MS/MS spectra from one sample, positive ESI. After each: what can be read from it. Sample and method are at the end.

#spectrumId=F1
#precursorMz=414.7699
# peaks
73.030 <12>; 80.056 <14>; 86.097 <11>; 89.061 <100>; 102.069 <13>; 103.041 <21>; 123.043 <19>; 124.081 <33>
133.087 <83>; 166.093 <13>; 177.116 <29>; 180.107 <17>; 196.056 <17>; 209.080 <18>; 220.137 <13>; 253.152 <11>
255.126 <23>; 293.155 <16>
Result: Small ions: 86.097 C5H12N+, 73.030 C3H5O2+. Elutes at 4.3 min.

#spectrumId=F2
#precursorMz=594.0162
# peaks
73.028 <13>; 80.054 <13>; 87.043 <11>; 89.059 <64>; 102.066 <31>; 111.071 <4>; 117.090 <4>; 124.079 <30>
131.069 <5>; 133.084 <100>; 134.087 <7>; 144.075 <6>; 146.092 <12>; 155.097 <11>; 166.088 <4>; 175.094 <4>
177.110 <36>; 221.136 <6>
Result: Small ions: 89.059 C4H9O2+, 87.043 C4H7O2+, 73.028 C3H5O2+. Elutes at 5.0 min.

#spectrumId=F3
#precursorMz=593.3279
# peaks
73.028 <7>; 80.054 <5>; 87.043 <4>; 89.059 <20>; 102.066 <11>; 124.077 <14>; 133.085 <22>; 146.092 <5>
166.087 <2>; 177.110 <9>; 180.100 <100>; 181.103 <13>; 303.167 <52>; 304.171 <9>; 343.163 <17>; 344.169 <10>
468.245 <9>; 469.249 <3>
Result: [M+H]+ of C33H44N4O6; best candidate, uncertain: Urobilinogen, CCC1=C(C)C(Cc2[nH]c(Cc3[nH]c(CC4NC(=O)C(C)=C4CC)c(C)c3CCC(=O)O)c(CCC(=O)O)c2C)NC1=O. Likely class: Tetrapyrroles and derivatives. (p = 0.59). Elutes at 5.8 min.
Peak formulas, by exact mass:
- 73.028 C3H5O2+
- 102.066 C3H8N3O+
- 124.077 C7H10NO+
- 146.092 C5H12N3O2+
- 303.167 C12H23N4O5+
- 468.245 C26H34N3O5+ (loss of C7H11NO)
Possible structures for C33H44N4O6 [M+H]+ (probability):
- Urobilinogen, CCC1=C(C)C(Cc2[nH]c(Cc3[nH]c(CC4NC(=O)C(C)=C4CC)c(C)c3CCC(=O)O)c(CCC(=O)O)c2C)NC1=O 0.59
- CCC1=C(C)C(Cc2[nH]c(Cc3[nH]c(CC4NC(=O)C(CC)=C4C)c(C)c3CCC(=O)O)c(CCC(=O)O)c2C)NC1=O 0.08
- something else 0.33

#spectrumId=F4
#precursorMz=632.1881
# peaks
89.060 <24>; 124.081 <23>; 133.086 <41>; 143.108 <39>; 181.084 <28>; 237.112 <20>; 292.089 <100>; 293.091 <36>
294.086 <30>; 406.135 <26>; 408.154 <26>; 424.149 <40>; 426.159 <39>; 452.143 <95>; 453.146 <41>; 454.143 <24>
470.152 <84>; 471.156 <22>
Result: Small ions: 89.060 C4H9O2+. Elutes at 6.2 min.

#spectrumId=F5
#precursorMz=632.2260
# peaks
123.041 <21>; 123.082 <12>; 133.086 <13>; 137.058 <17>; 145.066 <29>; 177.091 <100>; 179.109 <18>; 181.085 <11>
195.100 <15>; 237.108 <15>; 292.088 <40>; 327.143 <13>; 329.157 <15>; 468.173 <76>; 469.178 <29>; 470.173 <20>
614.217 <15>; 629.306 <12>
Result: Losses from the precursor: H2O to 614.217, C6H10O5 to 470.173. Small ions: 123.082 C8H11O+. Candidate ion formulas, none certain: C33H34N3O10+, score 0.14. Elutes at 7.0 min.

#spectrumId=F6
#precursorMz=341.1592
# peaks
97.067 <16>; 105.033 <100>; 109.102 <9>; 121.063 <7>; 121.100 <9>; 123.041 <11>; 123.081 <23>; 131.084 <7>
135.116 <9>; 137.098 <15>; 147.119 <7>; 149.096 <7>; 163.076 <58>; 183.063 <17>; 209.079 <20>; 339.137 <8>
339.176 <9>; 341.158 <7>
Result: Small ions: 109.102 C8H13+. Elutes at 7.3 min.

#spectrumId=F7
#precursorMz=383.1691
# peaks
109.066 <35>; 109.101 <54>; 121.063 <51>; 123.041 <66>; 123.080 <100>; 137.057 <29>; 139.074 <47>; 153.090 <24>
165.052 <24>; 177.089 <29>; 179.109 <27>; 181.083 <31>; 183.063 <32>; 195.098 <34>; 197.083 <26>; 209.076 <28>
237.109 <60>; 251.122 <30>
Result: Best ion formula, uncertain: C19H27O8+. A better scan would help confirm this. Elutes at 7.5 min.

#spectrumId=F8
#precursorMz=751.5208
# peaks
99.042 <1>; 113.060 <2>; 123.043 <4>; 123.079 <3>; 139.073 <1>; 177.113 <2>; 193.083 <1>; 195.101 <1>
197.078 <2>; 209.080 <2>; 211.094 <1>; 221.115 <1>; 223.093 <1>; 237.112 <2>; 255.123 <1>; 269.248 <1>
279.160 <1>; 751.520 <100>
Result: Best ion formula, uncertain: C37H76NaO13+. This ion alone may not settle the call. (p = 0.72). Elutes at 7.6 min.
Peak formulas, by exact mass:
- 99.042 C3H8NaO2+
- 113.060 C6H9O2+
- 123.043 C7H7O2+
- 139.073 C6H12NaO2+
- 177.113 C8H17O4+
- 269.248 C17H33O2+
- 279.160 C16H23O4+
- 751.520 precursor

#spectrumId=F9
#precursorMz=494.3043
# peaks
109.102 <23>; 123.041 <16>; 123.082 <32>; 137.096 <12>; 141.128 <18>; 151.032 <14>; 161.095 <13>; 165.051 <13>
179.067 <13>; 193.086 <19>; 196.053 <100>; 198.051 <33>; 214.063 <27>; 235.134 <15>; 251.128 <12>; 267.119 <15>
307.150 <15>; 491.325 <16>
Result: Small ions: 123.082 C8H11O+, 109.102 C8H13+. Elutes at 8.0 min.

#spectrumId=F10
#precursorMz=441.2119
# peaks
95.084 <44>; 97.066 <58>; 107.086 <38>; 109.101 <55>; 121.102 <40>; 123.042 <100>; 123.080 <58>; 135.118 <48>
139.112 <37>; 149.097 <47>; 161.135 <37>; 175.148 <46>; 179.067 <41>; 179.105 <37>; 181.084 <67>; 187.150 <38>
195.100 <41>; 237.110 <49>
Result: Likely formula C20H34O9 ([M+Na]+, ion C20H34NaO9+). A better scan would help confirm this. (p = 0.81). Elutes at 8.0 min.
Peak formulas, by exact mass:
- 97.066 C6H9O+
- 107.086 C8H11+
- 109.101 C8H13+
- 121.102 C9H13+
- 123.042 C5H8NaO2+
- 123.080 C8H11O+
- 135.118 C10H15+
- 139.112 C9H15O+
- 149.097 C10H13O+
- 175.148 C13H19+
- 179.067 C8H12NaO3+
- 181.084 C8H14NaO3+
- 187.150 C14H19+

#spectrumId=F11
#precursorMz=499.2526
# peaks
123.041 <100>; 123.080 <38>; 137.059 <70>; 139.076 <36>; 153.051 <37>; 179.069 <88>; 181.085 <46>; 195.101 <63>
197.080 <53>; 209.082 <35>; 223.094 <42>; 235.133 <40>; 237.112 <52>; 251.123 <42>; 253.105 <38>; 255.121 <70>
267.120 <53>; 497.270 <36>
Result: Candidate ion formulas, none certain: C23H40NaO10+, score 0.13. Elutes at 8.0 min.

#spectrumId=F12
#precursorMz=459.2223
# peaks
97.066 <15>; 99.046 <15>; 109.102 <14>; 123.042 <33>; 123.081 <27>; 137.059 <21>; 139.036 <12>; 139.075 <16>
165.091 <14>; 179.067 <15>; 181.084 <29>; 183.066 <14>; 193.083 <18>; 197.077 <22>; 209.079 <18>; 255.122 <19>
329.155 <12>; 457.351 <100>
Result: Best ion formula, uncertain: C20H36NaO10+. This ion alone may not settle the call. (p = 0.84). Elutes at 8.1 min.
Peak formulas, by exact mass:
- 97.066 C6H9O+
- 109.102 C8H13+
- 123.042 C5H8NaO2+
- 123.081 C8H11O+
- 137.059 C8H9O2+
- 139.036 C5H8NaO3+
- 139.075 C8H11O2+
- 165.091 C10H13O2+
- 179.067 C8H12NaO3+
- 181.084 C8H14NaO3+
- 183.066 C9H11O4+
- 193.083 C9H14NaO3+
- 197.077 C8H14NaO4+
- 209.079 C9H14NaO4+
- 329.155 C14H26NaO7+ (loss of C6H10O3)

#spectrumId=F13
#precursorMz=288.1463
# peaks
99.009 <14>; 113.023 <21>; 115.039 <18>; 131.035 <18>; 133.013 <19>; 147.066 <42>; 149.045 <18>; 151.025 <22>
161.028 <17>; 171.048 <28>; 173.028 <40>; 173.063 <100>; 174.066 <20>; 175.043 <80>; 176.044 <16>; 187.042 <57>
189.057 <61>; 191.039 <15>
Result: Small ions: 99.009 C4H3O3+. Elutes at 8.3 min.

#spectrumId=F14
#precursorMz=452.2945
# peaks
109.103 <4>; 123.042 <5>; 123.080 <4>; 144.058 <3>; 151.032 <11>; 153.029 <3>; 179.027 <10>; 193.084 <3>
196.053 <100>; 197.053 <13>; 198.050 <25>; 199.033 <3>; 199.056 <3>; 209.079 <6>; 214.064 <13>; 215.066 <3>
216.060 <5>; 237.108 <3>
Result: Candidate ion formulas, none certain: C24H42N3O3S+, score 0.11. Elutes at 8.7 min.

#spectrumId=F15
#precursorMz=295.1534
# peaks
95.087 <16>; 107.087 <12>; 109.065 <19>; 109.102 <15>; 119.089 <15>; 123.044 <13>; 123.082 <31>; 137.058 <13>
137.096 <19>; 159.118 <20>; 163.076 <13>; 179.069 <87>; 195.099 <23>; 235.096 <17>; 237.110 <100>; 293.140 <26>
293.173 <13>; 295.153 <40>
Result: Best ion formula, uncertain: C16H23O5+. This spectrum alone may not be enough to confirm it. (p = 0.57). Elutes at 9.5 min.
Peak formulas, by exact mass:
- 95.087 C7H11+
- 109.065 C7H9O+ (loss of C9H14O4)
- 109.102 C8H13+ (loss of C8H10O5)
- 123.044 C7H7O2+ (loss of C9H16O3)
- 123.082 C8H11O+ (loss of C8H12O4)
- 137.096 C9H13O+ (loss of C7H10O4)
- 159.118 C12H15+ (loss of C4H8O5)
- 163.076 C10H11O2+ (loss of C6H12O3)
- 179.069 C10H11O3+ (loss of C6H12O2)
- 235.096 C13H15O4+ (loss of C3H8O)
- 237.110 C13H17O4+ (loss of C3H6O)
- 295.153 precursor

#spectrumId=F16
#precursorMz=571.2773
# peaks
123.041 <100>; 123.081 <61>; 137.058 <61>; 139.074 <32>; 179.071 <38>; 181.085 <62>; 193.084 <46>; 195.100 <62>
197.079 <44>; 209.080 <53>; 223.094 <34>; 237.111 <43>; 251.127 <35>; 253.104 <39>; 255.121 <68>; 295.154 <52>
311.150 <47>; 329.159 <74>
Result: Not annotated. Elutes at 9.6 min.

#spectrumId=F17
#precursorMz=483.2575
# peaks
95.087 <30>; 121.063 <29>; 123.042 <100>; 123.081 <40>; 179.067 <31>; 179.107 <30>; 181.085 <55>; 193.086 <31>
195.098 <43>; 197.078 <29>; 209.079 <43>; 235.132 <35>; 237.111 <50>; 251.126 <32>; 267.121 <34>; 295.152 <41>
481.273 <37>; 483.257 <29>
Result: Small ions: 95.087 C7H11+. Candidate ion formulas, none certain: C23H40NaO9+, score 0.14. Elutes at 9.8 min.

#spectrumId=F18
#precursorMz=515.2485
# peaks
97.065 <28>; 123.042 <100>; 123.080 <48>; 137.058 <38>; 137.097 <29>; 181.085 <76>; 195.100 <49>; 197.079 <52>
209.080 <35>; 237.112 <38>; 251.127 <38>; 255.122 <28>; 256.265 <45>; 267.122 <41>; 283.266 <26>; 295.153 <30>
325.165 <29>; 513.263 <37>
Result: No confident match or formula. Elutes at 9.9 min.

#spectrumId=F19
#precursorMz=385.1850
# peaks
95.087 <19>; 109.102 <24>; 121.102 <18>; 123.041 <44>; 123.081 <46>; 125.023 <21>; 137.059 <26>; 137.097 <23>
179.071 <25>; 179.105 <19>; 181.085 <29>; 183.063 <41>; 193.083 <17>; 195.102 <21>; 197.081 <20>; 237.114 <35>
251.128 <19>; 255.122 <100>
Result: Small ions: 121.102 C9H13+, 109.102 C8H13+, 95.087 C7H11+. Elutes at 9.9 min.

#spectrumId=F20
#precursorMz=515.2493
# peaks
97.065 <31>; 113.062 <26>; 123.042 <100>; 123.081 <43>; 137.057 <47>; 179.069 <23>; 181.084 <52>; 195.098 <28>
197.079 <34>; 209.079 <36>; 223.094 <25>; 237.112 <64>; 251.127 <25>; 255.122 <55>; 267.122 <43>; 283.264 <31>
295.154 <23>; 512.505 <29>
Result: Unknown. Elutes at 10.0 min.

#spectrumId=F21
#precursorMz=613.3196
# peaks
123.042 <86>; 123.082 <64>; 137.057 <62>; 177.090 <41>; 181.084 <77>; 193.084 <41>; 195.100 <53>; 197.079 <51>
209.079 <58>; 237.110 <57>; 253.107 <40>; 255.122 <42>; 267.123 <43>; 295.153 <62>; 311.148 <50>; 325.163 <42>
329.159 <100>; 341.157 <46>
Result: Not annotated. Elutes at 10.0 min.

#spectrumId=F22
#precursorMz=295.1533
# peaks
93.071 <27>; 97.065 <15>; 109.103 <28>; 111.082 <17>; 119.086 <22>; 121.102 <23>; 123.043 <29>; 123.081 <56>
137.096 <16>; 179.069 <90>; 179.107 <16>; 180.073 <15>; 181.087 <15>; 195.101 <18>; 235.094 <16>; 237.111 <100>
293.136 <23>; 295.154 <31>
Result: Best ion formula, uncertain: C14H24NaO5+. A better scan would help confirm this. (p = 0.74). Elutes at 10.0 min.
Peak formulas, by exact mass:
- 93.071 C7H9+
- 97.065 C6H9O+ (loss of C8H15NaO4)
- 109.103 C8H13+ (loss of C6H11NaO5)
- 119.086 C9H11+ (loss of C5H13NaO5)
- 121.102 C9H13+ (loss of C5H11NaO5)
- 123.081 C8H11O+ (loss of C6H13NaO4)
- 137.096 C9H13O+ (loss of C5H11NaO4)
- 179.069 C8H12NaO3+ (loss of C6H12O2)
- 179.107 C11H15O2+ (loss of C3H9NaO3)
- 181.087 C10H13O3+ (loss of C4H11NaO2)
- 235.094 C11H16NaO4+ (loss of C3H8O)
- 295.154 precursor

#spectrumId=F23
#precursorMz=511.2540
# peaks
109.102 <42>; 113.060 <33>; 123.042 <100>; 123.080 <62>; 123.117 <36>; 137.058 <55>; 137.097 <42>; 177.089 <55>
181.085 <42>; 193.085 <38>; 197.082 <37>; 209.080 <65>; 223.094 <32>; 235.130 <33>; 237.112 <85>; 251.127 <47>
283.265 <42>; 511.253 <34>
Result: Small ions: 109.102 C8H13+. Elutes at 10.1 min.

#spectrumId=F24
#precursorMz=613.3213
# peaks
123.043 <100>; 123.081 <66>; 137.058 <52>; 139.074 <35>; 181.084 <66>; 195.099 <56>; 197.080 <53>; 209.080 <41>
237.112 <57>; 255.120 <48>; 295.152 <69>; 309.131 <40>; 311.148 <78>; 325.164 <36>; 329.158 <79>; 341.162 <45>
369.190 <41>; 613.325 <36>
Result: Not annotated. Elutes at 10.2 min.

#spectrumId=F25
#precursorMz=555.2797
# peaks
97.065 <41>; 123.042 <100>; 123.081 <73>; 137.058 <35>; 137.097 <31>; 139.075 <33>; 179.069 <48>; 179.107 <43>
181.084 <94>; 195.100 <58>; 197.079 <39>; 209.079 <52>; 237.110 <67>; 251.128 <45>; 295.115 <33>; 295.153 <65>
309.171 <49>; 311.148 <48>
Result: Candidate ion formulas, none certain: C26H44NaO11+, score 0.11. Elutes at 10.3 min.

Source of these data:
Source: Homo sapiens
Acquired on: maXis
Preparation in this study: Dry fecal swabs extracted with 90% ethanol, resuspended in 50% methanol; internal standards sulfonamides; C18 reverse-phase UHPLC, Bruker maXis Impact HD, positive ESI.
Run details: extract: 90% ethanol, resuspended in 50% methanol; method: C18 RP-UHPLC, positive ESI, Bruker maXis Impact HD; material: feces (swab extract)
Data set: feeding study
MassIVE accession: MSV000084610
